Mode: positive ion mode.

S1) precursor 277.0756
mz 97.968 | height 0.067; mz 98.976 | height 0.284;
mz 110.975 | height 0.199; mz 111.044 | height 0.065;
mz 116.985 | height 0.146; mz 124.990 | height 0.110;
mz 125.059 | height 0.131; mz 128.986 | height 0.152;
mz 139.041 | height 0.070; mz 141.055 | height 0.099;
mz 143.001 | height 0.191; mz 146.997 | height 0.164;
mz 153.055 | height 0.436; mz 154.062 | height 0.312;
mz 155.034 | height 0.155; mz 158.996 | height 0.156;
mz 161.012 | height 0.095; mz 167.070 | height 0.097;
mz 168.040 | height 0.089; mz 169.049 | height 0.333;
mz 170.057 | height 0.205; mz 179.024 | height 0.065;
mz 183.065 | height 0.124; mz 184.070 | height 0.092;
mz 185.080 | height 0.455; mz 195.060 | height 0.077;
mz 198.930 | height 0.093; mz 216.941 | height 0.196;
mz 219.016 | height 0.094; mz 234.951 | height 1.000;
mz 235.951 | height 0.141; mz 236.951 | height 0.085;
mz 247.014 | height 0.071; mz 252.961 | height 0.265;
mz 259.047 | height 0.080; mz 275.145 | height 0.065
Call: Composition C12H13N4O2S+; not identified further. This scan alone may not settle the call. Much of the strong signal is not assigned to this ion. RT = 2.4 min

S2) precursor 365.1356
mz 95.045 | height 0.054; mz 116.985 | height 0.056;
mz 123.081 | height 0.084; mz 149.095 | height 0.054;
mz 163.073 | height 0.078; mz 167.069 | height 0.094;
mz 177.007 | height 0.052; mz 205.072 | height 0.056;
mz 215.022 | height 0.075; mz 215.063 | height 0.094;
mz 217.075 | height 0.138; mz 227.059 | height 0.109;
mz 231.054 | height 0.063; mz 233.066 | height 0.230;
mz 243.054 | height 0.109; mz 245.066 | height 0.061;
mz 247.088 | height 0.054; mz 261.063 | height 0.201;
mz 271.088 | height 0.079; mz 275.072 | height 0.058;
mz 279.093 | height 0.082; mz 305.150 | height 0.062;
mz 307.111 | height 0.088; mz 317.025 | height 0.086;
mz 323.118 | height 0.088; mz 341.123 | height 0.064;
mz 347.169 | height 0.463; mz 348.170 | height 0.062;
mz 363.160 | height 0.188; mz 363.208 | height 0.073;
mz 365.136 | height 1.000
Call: Composition C20H22NaO5+; not identified further. This ion alone may not settle the call. Much of the strong signal is not assigned to this ion. RT = 2.7 min

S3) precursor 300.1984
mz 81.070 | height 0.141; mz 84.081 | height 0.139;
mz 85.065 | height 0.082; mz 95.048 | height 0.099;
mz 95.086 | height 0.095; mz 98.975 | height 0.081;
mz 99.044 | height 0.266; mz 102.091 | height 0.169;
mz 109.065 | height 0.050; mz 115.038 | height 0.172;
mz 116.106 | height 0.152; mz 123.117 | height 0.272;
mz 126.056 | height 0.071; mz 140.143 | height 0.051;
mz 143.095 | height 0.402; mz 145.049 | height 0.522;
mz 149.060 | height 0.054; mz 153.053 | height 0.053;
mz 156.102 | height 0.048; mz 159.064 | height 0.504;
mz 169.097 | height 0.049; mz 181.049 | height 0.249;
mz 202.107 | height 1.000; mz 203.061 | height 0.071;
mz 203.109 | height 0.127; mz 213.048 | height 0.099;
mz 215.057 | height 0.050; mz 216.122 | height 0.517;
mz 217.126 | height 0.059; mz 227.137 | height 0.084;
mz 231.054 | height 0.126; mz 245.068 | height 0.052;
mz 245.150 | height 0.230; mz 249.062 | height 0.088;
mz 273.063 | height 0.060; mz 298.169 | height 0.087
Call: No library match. No confident formula. Low-mass fragments fit 140.143 C9H18N+, 84.081 C5H10N+. RT = 2.9 min

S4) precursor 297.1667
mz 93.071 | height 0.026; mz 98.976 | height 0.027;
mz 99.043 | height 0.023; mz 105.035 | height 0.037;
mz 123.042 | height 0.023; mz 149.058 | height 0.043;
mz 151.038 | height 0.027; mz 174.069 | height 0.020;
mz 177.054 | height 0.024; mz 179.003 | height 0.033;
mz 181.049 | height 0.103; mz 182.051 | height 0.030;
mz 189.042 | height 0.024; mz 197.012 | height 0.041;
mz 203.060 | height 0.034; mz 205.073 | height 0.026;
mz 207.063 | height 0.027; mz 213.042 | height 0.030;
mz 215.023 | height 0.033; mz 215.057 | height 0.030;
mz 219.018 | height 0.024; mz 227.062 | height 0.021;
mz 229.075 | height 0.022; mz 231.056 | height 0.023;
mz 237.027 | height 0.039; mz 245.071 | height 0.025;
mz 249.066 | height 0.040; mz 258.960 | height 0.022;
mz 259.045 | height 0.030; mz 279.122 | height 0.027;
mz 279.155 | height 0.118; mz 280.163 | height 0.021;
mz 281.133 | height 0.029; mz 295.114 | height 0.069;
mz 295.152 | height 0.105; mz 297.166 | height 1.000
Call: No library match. Formula candidates: C14H26NaO5+ (score 0.09, explains 37%). Neutral losses: H2O to 279.155. Low-mass fragments fit 93.071 C7H9+. RT = 2.9 min

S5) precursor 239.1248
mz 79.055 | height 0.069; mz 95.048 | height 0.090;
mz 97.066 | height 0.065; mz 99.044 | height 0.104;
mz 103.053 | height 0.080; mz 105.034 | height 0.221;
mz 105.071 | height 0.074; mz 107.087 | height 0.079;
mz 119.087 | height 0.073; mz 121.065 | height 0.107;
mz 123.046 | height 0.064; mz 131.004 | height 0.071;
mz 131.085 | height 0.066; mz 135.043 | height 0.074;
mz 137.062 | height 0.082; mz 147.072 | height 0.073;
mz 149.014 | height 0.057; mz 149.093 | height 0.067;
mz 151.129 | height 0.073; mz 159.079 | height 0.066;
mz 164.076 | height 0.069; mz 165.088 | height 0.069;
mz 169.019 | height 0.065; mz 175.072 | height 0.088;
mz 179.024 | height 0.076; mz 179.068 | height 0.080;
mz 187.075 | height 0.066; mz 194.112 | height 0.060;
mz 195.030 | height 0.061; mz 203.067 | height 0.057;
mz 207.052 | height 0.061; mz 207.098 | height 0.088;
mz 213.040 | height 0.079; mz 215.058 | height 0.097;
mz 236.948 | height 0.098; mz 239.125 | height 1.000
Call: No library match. No confident formula. Neutral losses: CH4O to 207.098. Low-mass fragments fit 107.087 C8H11+, 79.055 C6H7+. RT = 2.9 min

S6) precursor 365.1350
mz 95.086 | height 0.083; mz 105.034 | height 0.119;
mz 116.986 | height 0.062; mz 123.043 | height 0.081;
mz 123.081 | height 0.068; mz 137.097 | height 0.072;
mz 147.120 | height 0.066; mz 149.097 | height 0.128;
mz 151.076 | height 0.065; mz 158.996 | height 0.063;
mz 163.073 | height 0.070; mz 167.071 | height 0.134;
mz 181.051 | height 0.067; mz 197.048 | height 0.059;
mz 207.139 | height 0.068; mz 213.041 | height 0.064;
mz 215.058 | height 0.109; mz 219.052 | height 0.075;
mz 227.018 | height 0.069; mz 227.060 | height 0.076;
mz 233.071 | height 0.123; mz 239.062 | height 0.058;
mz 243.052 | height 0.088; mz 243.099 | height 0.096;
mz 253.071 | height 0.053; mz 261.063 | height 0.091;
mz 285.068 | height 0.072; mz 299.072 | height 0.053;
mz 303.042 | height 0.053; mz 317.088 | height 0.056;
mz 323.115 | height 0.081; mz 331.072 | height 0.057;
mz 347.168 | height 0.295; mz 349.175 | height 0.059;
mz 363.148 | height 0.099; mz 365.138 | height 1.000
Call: Composition C20H22NaO5+; not identified further. This ion alone may not settle the call. RT = 2.7 min

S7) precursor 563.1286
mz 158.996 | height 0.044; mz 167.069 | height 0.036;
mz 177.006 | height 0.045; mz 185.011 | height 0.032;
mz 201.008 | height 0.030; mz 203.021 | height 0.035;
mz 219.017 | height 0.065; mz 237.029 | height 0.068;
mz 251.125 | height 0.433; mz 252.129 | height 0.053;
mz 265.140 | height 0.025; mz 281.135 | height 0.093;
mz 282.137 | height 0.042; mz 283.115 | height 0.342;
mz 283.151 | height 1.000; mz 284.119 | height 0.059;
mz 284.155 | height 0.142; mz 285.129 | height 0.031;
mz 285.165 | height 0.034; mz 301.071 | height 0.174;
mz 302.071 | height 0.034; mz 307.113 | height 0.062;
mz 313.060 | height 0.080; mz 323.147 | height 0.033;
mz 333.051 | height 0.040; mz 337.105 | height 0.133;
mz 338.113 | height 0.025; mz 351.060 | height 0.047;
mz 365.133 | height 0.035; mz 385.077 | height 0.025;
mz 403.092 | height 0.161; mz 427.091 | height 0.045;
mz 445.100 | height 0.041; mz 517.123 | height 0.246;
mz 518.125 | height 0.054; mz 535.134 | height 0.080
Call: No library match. Formula candidates: C28H23N2O11+ (score 0.12, explains 100%). Neutral losses: CH2O2 to 517.123. RT = 2.5 min

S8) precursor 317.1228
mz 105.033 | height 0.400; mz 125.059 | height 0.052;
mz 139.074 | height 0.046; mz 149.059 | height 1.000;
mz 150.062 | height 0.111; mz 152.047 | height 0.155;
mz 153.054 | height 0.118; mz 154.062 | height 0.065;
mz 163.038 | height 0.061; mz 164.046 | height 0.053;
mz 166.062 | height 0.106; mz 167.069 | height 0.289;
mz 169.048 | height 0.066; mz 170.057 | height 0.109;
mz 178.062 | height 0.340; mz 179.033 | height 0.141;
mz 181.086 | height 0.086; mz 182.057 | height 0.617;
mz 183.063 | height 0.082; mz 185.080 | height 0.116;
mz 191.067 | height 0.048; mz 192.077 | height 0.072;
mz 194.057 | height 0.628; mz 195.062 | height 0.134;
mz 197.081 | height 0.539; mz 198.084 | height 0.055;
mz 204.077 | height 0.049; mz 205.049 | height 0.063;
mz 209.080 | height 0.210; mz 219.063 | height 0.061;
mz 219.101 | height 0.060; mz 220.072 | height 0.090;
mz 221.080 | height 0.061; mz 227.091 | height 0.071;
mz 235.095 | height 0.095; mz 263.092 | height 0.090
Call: C14H21O8+; most likely C14H20O8 as [M+H]+. No structure assigned. This scan alone may not settle the call. Confidence 0.85. RT = 2.5 min.
Fragment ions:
105.033 C7H5O+
125.059 C7H9O2+
139.074 C8H11O2+
149.059 C9H9O2+
153.054 C8H9O3+
163.038 C9H7O3+
167.069 C9H11O3+
169.048 C8H9O4+
181.086 C10H13O3+
185.080 C9H13O4+
197.081 C10H13O4+
205.049 C11H9O4+
209.080 C11H13O4+
219.063 C12H11O4+
219.101 C13H15O3+
221.080 C12H13O4+
227.091 C11H15O5+
235.095 C13H15O4+
263.092 C14H15O5+

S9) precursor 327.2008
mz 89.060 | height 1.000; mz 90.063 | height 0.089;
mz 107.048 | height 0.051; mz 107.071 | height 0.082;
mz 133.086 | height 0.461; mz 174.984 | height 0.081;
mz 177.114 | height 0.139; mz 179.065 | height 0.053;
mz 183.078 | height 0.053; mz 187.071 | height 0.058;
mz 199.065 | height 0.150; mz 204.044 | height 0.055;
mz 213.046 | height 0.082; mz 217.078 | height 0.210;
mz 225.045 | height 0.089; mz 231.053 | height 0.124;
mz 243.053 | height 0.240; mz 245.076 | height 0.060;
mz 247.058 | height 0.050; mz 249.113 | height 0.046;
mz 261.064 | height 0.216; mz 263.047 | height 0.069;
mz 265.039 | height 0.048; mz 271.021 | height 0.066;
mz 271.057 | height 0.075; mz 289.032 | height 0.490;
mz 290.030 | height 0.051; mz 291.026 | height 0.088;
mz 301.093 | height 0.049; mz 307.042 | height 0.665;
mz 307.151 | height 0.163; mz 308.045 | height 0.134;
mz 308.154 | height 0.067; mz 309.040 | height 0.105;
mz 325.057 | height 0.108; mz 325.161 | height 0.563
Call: [M+H]+ of C14H30O8, probably heptaethylene glycol, OCCOCCOCCOCCOCCOCCOCCO. Much of the strong signal is not assigned to this ion. RT = 2.6 min

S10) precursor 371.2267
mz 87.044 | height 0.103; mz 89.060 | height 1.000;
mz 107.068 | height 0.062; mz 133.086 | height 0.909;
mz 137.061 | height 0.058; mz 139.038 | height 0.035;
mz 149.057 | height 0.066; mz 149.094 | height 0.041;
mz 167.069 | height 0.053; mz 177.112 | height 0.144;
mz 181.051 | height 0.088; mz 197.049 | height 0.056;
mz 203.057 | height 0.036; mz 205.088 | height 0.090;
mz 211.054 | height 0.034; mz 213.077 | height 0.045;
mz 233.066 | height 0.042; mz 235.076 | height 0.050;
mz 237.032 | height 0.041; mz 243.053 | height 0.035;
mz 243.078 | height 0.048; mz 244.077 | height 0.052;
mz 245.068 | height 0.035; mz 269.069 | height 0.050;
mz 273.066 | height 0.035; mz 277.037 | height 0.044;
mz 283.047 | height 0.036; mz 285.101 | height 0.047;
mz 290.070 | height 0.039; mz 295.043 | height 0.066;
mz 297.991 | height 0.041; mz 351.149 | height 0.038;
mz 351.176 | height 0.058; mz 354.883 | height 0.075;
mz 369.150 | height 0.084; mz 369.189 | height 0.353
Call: Ion formula probably C16H35O9+. Confidence 0.59. RT = 2.8 min.
Fragment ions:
87.044 C4H7O2+
89.060 C4H9O2+
133.086 C6H13O3+
137.061 C8H9O2+
167.069 C9H11O3+
177.112 C8H17O4+
181.051 C9H9O4+

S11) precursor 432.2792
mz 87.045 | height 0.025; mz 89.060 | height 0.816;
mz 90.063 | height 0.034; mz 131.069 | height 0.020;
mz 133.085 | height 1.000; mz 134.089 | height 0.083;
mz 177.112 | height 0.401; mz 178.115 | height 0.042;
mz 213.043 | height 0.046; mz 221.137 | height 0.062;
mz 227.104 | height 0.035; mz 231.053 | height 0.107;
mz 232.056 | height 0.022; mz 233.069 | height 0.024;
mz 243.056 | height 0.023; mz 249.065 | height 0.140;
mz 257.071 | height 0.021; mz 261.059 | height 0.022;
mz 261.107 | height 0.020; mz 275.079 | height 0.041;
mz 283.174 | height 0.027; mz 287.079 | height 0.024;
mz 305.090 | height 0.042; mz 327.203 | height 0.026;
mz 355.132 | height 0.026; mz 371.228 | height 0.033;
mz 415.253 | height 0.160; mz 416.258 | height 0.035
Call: [M+NH4]+ of C18H38O10, probably Nonaethylene glycol, OCCOCCOCCOCCOCCOCCOCCOCCOCCO. Confidence 0.85. RT = 3.0 min.
Fragment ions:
89.060 C4H9O2+
133.085 C6H13O3+
177.112 C8H17O4+
221.137 C10H21O5+
415.253 C18H39O10+
Structure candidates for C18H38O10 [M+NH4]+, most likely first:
Nonaethylene glycol, OCCOCCOCCOCCOCCOCCOCCOCCOCCO, p=0.85
other, p=0.15

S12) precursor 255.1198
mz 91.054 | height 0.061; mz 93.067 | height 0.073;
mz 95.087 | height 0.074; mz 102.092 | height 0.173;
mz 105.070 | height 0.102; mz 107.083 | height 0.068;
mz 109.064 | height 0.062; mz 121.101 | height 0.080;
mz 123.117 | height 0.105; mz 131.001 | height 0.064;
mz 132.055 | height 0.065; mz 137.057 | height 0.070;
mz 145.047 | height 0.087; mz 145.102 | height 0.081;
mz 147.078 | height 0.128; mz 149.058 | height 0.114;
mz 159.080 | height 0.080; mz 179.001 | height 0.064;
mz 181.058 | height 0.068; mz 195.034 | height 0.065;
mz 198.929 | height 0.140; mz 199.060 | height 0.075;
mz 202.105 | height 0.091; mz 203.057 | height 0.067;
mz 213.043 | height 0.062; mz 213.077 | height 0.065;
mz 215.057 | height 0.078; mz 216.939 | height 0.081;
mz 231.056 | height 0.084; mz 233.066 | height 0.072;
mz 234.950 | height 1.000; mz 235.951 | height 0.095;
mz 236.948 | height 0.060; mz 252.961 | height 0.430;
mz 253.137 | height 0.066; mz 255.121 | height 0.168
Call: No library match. No confident formula. Low-mass fragments fit 95.087 C7H11+. RT = 2.9 min

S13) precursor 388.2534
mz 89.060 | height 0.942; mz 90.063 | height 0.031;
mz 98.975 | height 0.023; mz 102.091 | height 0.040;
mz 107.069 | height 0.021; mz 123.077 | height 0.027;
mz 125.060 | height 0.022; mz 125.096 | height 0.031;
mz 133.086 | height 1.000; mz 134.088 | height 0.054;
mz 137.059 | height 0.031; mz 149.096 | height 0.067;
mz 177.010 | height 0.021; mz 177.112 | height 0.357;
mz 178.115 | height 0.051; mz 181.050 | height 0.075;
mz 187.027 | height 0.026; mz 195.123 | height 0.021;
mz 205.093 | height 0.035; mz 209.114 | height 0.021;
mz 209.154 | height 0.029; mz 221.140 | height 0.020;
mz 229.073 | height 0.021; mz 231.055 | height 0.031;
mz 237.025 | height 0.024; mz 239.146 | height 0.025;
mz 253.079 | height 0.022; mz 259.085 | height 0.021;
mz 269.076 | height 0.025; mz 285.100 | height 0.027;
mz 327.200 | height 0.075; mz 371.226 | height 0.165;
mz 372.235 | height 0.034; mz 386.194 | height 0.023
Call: [M+NH4]+ of C16H34O9, probably Octaethylene glycol, OCCOCCOCCOCCOCCOCCOCCOCCO. Confidence 0.86. RT = 2.8 min.
Fragment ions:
89.060 C4H9O2+
133.086 C6H13O3+
149.096 C10H13O+
177.112 C8H17O4+
181.050 C9H9O4+
327.200 C14H31O8+
371.226 C16H35O9+
Structure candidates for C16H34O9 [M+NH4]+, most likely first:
Octaethylene glycol, OCCOCCOCCOCCOCCOCCOCCOCCO, p=0.86
other, p=0.14

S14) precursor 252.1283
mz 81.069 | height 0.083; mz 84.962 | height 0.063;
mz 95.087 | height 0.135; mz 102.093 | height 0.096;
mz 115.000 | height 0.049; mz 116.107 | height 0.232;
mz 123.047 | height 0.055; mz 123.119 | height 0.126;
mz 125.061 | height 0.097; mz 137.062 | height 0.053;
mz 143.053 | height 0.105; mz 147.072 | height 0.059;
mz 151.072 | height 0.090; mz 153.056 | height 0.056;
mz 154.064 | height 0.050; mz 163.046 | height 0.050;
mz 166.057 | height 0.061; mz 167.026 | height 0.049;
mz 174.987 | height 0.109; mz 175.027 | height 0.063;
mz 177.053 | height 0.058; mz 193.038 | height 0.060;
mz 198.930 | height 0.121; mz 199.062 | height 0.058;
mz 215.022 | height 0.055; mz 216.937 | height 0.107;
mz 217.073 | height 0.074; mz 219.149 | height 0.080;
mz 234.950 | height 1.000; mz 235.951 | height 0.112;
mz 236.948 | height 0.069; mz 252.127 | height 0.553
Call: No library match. No confident formula. Low-mass fragments fit 123.119 C9H15+, 102.093 C5H12NO+, 95.087 C7H11+. RT = 2.5 min

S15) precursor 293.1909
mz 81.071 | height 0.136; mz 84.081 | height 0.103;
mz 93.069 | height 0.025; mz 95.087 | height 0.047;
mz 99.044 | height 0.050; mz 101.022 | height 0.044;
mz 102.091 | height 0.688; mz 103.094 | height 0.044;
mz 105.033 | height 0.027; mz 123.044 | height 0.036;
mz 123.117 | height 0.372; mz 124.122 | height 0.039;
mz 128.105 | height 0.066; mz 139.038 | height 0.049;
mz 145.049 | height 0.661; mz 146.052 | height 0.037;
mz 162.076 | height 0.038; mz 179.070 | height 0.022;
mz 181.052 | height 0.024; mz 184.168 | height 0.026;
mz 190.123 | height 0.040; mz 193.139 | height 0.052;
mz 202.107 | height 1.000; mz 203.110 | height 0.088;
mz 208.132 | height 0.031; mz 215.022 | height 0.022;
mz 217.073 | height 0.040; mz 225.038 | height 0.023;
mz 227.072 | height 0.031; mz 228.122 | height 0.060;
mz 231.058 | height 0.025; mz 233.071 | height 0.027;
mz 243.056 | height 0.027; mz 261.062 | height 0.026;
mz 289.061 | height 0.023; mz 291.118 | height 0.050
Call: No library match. No confident formula. Low-mass fragments fit 84.081 C5H10N+, 81.071 C6H9+. RT = 2.6 min

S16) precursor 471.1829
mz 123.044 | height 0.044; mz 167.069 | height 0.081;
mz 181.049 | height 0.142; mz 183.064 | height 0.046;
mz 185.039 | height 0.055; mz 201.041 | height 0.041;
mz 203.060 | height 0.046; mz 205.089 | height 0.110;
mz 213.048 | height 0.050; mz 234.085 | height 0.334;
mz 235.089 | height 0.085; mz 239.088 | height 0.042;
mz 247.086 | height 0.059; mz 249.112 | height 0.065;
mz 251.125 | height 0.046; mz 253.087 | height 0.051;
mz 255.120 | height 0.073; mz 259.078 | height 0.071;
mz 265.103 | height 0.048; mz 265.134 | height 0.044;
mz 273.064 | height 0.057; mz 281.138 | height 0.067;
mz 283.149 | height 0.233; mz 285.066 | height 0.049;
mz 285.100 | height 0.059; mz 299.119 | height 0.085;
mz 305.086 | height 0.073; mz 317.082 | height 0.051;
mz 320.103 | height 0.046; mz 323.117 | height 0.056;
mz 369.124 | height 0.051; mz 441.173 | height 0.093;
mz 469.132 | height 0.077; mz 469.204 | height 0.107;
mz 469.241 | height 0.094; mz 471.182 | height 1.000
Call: C20H32NaO11+; most likely C20H32O11 as [M+Na]+. No structure assigned. This scan alone may not settle the call. Confidence 0.93. RT = 2.8 min.
Fragment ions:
123.044 C7H7O2+
201.041 C8H9O6+
251.125 C12H20NaO4+
265.103 C12H18NaO5+
273.064 C11H13O8+
283.149 C13H24NaO5+
285.100 C13H17O7+
317.082 C11H18NaO9+
441.173 C19H30NaO10+
471.182 C20H32NaO11+ precursor
Structure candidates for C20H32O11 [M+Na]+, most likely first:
COc1cc(CCCO)cc(OC)c1OC(CO)COC1OC(CO)C(O)C(O)C1O (in silico), p=0.15
COc1cc(OC(CO)COC2OC(CO)C(O)C(O)C2O)c(OC)cc1CCCO, p=0.08
other, p=0.77

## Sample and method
Mass spectrometer: impact
Method: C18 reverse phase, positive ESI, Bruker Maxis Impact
Run type: blank
Study: SEED Grants - - Fecal
Tags: GNPS, SEED Grants, Metabolomics, Fecal
